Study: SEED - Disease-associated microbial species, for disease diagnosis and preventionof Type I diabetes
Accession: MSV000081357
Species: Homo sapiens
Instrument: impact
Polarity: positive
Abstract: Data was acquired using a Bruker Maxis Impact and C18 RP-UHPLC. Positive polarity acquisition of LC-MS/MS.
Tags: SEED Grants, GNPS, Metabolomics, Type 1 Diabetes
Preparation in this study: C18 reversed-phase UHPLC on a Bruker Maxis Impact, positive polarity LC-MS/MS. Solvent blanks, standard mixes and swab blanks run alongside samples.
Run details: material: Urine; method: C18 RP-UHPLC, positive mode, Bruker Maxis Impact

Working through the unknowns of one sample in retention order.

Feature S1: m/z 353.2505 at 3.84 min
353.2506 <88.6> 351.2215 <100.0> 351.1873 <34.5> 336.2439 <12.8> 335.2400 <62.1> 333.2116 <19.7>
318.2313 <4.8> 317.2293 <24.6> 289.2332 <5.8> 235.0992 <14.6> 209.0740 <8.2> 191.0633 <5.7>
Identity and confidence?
Precursor loses H2O to 335.2400, 2 H2O to 317.2293.

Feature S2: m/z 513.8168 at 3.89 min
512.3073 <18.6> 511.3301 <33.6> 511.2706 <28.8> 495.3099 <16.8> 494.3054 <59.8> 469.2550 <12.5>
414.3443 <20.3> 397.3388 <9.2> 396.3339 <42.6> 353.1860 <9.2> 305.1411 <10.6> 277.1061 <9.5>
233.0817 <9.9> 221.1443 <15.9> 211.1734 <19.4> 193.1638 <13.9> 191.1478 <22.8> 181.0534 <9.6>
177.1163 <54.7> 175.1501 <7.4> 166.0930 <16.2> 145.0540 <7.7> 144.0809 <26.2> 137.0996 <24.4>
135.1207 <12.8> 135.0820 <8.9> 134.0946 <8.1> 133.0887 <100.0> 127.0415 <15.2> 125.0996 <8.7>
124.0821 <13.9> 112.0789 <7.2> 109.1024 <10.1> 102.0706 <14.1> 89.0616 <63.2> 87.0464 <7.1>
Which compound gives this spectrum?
Small ions: 109.1024 C8H13+, 89.0616 C4H9O2+.

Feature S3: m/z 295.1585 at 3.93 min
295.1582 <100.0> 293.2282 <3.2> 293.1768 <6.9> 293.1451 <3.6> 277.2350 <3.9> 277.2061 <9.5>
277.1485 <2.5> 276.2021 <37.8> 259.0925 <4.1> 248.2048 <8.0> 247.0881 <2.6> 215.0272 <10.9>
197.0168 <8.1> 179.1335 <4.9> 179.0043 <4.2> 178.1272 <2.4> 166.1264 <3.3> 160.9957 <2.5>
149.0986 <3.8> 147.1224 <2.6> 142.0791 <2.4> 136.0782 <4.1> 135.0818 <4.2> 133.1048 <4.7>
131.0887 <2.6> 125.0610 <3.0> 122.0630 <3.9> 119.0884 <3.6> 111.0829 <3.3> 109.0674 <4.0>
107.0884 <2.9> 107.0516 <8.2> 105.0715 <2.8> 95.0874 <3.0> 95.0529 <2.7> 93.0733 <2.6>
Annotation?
Precursor loses C6H10O5 to 133.1048. Small ions: 95.0874 C7H11+.

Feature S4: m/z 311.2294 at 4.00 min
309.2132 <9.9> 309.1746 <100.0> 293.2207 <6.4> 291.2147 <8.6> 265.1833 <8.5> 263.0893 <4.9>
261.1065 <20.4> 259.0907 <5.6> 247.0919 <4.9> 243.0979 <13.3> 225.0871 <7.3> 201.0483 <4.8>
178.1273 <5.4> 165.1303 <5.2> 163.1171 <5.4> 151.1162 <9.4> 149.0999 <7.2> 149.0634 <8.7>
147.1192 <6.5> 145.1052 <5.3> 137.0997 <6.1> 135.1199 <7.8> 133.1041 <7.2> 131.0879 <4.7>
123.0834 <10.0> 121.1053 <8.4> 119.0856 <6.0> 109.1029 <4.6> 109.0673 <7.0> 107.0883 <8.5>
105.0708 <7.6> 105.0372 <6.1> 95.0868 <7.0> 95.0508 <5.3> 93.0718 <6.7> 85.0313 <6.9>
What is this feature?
Small ions: 95.0868 C7H11+, 95.0508 C6H7O+, 93.0718 C7H9+.

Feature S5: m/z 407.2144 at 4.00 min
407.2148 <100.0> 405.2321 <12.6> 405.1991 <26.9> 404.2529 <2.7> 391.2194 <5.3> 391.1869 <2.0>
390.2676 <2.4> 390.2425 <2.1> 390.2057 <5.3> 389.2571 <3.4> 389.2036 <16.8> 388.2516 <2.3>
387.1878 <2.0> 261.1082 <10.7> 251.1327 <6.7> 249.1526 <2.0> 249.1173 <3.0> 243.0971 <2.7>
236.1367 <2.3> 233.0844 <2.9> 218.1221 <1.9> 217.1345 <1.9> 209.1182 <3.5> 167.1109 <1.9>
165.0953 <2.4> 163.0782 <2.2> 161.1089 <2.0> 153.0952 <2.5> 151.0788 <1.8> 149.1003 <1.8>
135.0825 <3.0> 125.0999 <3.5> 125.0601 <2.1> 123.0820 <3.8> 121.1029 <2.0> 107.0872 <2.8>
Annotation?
Precursor loses H2O to 389.2036. Small ions: 121.1029 C9H13+, 107.0872 C8H11+.

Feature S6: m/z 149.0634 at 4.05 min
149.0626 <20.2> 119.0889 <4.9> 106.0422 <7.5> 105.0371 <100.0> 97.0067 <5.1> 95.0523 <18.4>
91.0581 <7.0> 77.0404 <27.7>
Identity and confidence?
Tentative formulas, best first: C6H13O2S+, score 0.48.

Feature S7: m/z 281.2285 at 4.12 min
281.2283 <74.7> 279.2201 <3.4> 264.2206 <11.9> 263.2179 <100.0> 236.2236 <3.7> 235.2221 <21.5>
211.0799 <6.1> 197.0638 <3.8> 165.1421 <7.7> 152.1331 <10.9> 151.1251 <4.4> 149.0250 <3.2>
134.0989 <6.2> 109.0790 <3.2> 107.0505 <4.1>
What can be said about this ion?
Precursor loses H2O to 263.2179, CH2O2 to 235.2221.

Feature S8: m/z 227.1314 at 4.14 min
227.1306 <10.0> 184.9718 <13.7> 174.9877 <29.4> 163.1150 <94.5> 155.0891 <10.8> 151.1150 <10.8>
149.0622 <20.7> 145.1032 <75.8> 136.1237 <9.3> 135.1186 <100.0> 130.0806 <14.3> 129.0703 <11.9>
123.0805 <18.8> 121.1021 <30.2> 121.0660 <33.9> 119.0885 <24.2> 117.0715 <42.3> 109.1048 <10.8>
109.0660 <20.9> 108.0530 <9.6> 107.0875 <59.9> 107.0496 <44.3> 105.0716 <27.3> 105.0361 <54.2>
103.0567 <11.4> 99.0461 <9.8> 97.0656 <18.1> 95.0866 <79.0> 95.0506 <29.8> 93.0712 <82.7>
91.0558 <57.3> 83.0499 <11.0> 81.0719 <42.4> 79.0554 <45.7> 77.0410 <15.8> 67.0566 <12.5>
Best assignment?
Precursor loses CH2O2 + H2O to 163.1150, C6H10O4 to 81.0719. Small ions: 135.1186 C10H15+, 95.0866 C7H11+, 93.0712 C7H9+.

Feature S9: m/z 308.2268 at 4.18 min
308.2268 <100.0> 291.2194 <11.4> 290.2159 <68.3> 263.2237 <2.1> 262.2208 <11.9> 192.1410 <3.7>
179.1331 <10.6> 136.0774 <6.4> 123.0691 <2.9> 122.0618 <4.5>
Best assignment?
Precursor loses H2O to 290.2159, CH2O2 to 262.2208.

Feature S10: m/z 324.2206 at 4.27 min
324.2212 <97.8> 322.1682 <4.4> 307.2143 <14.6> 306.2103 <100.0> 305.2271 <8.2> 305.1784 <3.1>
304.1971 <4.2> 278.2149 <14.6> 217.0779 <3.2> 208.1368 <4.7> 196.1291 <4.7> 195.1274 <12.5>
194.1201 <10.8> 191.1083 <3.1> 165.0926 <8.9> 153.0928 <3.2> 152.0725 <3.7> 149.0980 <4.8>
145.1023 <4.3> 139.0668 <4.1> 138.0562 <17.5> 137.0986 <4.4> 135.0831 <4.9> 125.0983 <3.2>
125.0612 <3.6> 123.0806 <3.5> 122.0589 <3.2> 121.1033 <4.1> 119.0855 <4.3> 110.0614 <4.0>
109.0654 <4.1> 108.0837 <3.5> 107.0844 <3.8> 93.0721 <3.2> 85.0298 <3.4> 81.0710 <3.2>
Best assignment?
C18H30NO4+; most likely C18H29NO4 as [M+H]+. No structure assigned. A better scan would help confirm this. Confidence 0.89.

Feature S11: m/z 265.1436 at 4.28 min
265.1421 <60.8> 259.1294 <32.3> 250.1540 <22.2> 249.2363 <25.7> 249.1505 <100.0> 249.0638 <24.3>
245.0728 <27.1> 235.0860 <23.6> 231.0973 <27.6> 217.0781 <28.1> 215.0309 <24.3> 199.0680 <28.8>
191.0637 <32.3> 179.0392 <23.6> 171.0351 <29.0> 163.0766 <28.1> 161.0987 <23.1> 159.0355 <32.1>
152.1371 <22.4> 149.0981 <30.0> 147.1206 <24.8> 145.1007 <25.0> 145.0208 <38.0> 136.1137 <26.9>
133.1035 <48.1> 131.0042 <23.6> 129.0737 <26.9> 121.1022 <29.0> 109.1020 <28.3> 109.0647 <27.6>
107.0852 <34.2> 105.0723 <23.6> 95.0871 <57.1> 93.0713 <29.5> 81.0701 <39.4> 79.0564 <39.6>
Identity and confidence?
The ion is C15H21O4+. Some main peaks are unassigned, so the spectrum may be mixed.

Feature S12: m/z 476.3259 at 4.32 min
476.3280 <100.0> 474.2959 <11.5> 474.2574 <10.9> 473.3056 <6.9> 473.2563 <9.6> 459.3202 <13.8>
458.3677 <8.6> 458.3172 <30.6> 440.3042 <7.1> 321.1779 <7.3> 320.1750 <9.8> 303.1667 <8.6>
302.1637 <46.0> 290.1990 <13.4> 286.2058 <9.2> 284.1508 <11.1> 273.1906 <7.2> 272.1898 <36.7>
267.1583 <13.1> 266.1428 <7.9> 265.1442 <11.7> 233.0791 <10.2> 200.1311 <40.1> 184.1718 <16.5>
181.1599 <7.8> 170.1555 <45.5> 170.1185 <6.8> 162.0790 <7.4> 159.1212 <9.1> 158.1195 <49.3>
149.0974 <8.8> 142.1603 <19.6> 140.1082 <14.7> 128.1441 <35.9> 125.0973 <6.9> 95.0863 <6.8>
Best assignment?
Tentative formulas, best first: C30H42N3O2+, score 0.22. Precursor loses H2O to 458.3172, 2 H2O to 440.3042. Small ions: 158.1195 C8H16NO2+, 142.1603 C9H20N+, 128.1441 C8H18N+.

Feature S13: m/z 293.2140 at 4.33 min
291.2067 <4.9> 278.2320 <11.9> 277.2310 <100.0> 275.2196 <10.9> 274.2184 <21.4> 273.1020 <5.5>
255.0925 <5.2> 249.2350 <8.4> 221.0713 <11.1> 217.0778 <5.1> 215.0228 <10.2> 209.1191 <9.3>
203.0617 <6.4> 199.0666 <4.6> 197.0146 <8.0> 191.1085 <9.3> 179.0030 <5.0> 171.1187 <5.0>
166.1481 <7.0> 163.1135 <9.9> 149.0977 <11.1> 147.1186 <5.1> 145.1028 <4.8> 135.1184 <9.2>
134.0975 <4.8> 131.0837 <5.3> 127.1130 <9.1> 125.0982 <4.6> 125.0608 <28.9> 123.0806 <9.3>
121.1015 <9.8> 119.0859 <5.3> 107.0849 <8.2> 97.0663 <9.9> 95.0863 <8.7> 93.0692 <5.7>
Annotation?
Best ion formula, uncertain: C18H29O3+. A better scan would help confirm this. Some main peaks are unassigned, so the spectrum may be mixed.

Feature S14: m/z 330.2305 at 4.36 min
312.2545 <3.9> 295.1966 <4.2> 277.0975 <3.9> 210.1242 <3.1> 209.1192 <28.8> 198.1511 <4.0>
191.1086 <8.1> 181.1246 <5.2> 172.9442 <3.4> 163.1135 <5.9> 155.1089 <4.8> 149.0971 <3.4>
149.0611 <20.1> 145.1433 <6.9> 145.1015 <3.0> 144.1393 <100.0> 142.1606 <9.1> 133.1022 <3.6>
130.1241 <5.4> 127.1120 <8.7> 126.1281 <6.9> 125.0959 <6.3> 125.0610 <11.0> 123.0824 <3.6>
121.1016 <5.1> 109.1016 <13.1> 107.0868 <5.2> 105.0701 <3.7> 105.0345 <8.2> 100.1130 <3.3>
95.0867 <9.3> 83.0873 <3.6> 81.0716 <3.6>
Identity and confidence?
Best ion formula, uncertain: C17H32NO5+. A better scan would help confirm this. Confidence 0.73.

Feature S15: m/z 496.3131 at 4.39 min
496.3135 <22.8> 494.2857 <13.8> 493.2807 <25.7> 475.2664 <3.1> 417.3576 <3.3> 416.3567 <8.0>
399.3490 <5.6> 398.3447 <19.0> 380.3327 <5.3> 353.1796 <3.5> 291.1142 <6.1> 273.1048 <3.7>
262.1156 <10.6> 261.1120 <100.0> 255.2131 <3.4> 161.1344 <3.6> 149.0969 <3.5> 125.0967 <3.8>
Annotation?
C27H46NO5S+; most likely C27H45NO5S as [M+H]+. No structure assigned. A better scan would help confirm this. Confidence 0.80.
Candidates for C27H45NO5S [M+H]+, with the chance of each: CC1CCC2(NC1)OC1CC3C4CCC5CC(OS(=O)(=O)O)CCC5(C)C4CCC3(C)C1C2C (in silico) (0.13) | none of these (0.87)
